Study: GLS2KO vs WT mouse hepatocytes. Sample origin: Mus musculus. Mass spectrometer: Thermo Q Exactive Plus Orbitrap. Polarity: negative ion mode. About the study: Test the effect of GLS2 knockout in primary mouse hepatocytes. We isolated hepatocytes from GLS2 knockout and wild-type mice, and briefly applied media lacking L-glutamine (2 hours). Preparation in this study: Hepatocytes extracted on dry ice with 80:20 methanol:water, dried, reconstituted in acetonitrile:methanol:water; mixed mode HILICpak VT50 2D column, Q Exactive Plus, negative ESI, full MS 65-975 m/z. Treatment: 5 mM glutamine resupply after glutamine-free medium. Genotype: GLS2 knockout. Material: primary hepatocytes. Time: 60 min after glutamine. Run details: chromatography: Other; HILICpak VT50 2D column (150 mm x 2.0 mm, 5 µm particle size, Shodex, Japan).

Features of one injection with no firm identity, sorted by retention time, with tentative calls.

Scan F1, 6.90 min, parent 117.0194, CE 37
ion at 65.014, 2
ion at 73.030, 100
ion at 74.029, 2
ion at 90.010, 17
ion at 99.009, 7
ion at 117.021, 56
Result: Likely Succinic acid, O=C(O)CCC(=O)O (C4H6O4, [M-H]-). Confidence 0.76.
Possible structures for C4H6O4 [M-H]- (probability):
- Succinic acid, O=C(O)CCC(=O)O (76%)
- not listed (24%)
Fragment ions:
- 73.030 C3H5O2- loss of CO2
- 99.009 C4H3O3- loss of H2O
- 117.021 precursor

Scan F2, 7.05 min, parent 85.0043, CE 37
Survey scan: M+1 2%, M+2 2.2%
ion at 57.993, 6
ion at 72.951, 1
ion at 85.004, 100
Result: Likely formula C2H2N2O2 ([M-H]-, ion C2HN2O2-). Confidence 0.93.
Fragment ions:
- 57.993 CNO2- loss of HCN
- 85.004 precursor

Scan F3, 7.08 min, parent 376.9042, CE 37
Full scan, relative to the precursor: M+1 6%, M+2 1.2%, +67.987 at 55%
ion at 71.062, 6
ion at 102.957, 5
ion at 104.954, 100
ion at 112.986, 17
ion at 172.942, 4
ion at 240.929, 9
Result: Reads as inorganic or metal-containing ion. Confidence 0.80.

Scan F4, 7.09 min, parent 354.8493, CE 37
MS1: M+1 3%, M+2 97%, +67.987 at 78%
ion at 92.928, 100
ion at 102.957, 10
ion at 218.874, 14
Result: Reads as inorganic or metal-containing ion. Confidence 0.80.

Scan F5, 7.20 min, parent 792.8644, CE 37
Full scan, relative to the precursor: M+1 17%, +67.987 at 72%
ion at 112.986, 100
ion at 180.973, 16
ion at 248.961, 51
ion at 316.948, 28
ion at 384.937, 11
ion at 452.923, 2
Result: Reads as salt cluster ion (C12H8O20F6Na9-). Confidence 0.64.

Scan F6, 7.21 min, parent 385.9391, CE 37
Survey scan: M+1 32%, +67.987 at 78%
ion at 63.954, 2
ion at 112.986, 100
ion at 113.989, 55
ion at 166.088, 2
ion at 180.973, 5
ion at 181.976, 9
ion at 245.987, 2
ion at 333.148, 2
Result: Reads as inorganic or metal-containing ion. Confidence 0.80.

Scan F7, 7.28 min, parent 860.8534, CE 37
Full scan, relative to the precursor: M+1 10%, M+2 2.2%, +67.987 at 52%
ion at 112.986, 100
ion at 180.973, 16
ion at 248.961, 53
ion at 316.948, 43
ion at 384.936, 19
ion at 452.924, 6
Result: Reads as salt cluster ion (C13H9O22F6Na10-). Confidence 0.63.

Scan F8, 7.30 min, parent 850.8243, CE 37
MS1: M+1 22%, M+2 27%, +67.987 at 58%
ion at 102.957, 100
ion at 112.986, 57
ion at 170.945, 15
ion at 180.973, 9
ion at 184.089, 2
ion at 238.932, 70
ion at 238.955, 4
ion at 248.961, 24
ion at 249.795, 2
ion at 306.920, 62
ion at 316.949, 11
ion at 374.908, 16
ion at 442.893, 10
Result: Reads as salt cluster ion (C12H12O24ClNa12-). Confidence 0.87.
